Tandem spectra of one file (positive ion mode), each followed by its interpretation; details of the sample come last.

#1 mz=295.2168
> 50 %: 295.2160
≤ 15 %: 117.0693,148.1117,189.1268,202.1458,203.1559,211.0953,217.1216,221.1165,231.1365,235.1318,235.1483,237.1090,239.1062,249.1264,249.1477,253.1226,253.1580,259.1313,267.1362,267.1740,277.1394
The ion at 148.1117 would be the monomer if this is a proton-bound dimer. Small ions: 148.1117 C10H14N+, 117.0693 C9H9+. Formula: undetermined. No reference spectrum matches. RT = 348 s

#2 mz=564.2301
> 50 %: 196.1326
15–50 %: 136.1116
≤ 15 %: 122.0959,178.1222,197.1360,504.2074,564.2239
Small ions: 136.1116 C9H14N+, 122.0959 C8H12N+. Formula: undetermined. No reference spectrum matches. RT = 422 s

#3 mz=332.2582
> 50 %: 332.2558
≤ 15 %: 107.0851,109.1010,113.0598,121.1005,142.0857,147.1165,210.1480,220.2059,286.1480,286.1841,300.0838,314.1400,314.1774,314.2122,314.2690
Best ion formula, uncertain: C21H34NO2+. This scan alone may not settle the call. RT = 379 s

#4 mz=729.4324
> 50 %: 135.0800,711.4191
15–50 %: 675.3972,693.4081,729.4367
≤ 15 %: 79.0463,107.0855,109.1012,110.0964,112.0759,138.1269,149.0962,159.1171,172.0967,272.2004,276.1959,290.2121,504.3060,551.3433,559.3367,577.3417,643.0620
Precursor loses H2O to 711.4191, 2 H2O to 693.4081, 3 H2O to 675.3972. Small ions: 135.0800 C9H11O+, 110.0964 C7H12N+, 107.0855 C8H11+. Formula: undetermined. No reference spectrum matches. RT = 307 s

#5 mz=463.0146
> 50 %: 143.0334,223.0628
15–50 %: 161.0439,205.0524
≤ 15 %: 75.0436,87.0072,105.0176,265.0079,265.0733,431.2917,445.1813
Small ions: 161.0439 C6H9O5+, 143.0334 C6H7O4+, 87.0072 C3H3O3+. Formula: undetermined. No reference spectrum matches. RT = 340 s

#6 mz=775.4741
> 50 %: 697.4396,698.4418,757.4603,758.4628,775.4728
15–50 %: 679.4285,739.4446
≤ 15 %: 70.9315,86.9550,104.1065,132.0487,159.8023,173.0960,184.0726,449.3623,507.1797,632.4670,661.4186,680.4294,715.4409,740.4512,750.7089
Precursor loses H2O to 757.4603. Small ions: 104.1065 C5H14NO+. Formula: undetermined. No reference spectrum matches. RT = 429 s

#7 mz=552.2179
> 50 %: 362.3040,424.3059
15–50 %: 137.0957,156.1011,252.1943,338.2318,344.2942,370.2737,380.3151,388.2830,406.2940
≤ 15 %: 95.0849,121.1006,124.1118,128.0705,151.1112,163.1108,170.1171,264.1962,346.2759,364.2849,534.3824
Small ions: 163.1108 C11H15O+, 156.1011 C8H14NO2+, 137.0957 C9H13O+. Formula: undetermined. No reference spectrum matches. RT = 415 s

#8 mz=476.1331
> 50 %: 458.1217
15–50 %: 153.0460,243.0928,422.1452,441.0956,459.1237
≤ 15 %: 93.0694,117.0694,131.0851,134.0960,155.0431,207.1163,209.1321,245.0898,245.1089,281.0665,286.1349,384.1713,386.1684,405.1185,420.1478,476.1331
Precursor loses H2O to 458.1217, H2O + NH3 to 441.0956. Small ions: 134.0960 C9H12N+, 131.0851 C10H11+, 117.0694 C9H9+. Formula: undetermined. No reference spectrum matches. RT = 342 s

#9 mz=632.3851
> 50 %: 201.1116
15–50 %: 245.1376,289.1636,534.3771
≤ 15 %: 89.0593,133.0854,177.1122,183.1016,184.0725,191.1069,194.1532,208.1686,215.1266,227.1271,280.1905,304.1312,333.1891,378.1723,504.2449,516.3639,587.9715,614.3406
Fragment formulas: 289.1636 C14H25O6+, 245.1376 C12H21O5+, 201.1116 C10H17O4+, 194.1532 C12H20NO+, 133.0854 C6H13O3+, 89.0593 C4H9O2+. Ion C28H58NO14+, likely [M+NH4]+ of C28H54O14; structure open. RT = 339 s.
Ranked candidates for C28H54O14 [M+NH4]+: 17% O=C(O)CCCCCCC(=O)OCCOCCOCCOCCOCCOCCOCCOCCOCCOCCO (in silico); 8% C=C(C)C(=O)OCCOCCOCCOCCOCCOCCOCCOCCOCCOCCOCCOCCO; 75% other

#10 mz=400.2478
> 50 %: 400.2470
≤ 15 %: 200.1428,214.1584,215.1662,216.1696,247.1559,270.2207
Candidate ion formulas, none certain: C24H34NO4+ 0.89. If right, neutral C24H33NO4, [M+H]+. If C24H34NO4+: assigned ions: 270.2207 C19H28N+, 214.1584 C15H20N+, 200.1428 C14H18N+. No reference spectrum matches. RT = 290 s

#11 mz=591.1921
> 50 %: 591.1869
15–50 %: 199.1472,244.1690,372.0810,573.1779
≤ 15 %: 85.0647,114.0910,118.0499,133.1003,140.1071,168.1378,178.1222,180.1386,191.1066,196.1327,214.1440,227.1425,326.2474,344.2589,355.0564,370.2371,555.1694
Precursor loses 2 H2O to 555.1694. Small ions: 168.1378 C10H18NO+, 133.1003 C10H13+, 114.0910 C6H12NO+. Formula: undetermined. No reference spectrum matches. RT = 305 s

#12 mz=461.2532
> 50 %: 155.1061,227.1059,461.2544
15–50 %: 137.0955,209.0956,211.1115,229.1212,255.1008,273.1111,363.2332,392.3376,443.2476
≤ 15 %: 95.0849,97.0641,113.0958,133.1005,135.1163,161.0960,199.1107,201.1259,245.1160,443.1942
Candidate ion formulas, none certain: C26H37O7+ 0.60. If right, neutral C26H36O7, [M+H]+. If C26H37O7+: assigned ions: 227.1059 C15H15O2+, 155.1061 C9H15O2+, 137.0955 C9H13O+. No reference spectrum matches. RT = 377 s

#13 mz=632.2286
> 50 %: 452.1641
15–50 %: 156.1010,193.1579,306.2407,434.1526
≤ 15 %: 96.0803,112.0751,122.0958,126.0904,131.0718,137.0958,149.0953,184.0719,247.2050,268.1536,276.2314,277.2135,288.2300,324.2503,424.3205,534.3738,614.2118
Precursor loses C6H12O6 to 452.1641. Small ions: 156.1010 C8H14NO2+, 122.0958 C8H12N+, 96.0803 C6H10N+. Formula: undetermined. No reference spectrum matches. RT = 405 s

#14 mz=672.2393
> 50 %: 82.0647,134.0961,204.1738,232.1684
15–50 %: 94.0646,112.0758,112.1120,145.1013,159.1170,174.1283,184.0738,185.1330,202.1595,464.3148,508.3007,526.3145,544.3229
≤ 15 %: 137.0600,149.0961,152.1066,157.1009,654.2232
Small ions: 134.0961 C9H12N+, 94.0646 C6H8N+, 82.0647 C5H8N+. Formula: undetermined. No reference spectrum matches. RT = 412 s

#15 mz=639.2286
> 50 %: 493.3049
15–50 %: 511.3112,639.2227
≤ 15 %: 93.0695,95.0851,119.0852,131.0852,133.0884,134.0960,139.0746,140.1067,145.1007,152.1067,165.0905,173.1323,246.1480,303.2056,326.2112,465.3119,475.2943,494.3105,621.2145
Small ions: 152.1067 C9H14NO+, 140.1067 C8H14NO+. Formula: undetermined. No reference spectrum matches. RT = 357 s

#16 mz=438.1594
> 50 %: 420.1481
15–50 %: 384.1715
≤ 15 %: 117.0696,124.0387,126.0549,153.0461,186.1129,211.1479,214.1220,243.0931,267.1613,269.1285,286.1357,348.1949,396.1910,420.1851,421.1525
Precursor loses H2O to 420.1481. Main product ions: 420.1481 C23H28Cl2NO2+, 384.1715 C23H27ClNO2+, 269.1285 C15H22ClO2+, 214.1220 C14H16NO+, 153.0461 C9H10Cl+, 124.0387 C6H6NO2+. Ion C23H30Cl2NO3+, likely [M+H]+ of C23H29Cl2NO3; structure open. RT = 346 s

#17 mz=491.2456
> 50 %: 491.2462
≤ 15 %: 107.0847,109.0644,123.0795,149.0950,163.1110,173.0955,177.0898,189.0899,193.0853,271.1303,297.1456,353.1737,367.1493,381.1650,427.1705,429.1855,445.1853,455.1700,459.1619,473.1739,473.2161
Ion C21H40NaO11+, likely [M+Na]+ of C21H40O11; structure open. Another ion of the same compound would help confirm this. RT = 291 s

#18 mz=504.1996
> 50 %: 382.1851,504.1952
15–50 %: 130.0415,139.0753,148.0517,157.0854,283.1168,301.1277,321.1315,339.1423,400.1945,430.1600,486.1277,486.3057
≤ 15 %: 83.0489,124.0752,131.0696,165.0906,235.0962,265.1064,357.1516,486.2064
Small ions: 157.0854 C8H13O3+, 139.0753 C8H11O2+, 131.0696 C6H11O3+. Candidate ion formulas, none certain: C22H35NO10P+ 0.13. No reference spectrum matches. RT = 330 s

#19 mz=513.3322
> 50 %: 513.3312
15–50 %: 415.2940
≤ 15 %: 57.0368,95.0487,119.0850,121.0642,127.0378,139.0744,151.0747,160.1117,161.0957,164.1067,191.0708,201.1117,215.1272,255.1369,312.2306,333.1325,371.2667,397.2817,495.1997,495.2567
Small ions: 164.1067 C10H14NO+, 160.1117 C11H14N+, 95.0487 C6H7O+. Candidate ion formulas, none certain: C30H45N2O5+ 0.47. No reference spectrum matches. RT = 301 s

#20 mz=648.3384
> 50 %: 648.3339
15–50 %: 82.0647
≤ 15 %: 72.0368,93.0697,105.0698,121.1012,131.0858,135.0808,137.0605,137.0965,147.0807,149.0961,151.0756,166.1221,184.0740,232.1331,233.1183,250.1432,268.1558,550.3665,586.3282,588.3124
Small ions: 166.1221 C10H16NO+, 93.0697 C7H9+, 82.0647 C5H8N+. Formula: undetermined. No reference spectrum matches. RT = 358 s

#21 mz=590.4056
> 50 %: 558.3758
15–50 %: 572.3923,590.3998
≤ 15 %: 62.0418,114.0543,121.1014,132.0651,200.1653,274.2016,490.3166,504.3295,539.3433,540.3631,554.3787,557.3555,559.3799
Precursor loses H2O to 572.3923. Fragments: 572.3923 C34H54NO6+, 558.3758 C33H52NO6+, 132.0651 C5H10NO3+, 114.0543 C5H8NO2+. Ion C34H56NO7+, likely [M+H]+ of C34H55NO7; structure open. Class: Macrolides and analogues. RT = 418 s

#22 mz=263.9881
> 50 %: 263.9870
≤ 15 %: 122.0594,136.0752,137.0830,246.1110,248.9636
Formula: undetermined. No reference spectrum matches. RT = 392 s

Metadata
Source given for the study: environmental samples
Instrument: LTQ Orbitrap Elite
Study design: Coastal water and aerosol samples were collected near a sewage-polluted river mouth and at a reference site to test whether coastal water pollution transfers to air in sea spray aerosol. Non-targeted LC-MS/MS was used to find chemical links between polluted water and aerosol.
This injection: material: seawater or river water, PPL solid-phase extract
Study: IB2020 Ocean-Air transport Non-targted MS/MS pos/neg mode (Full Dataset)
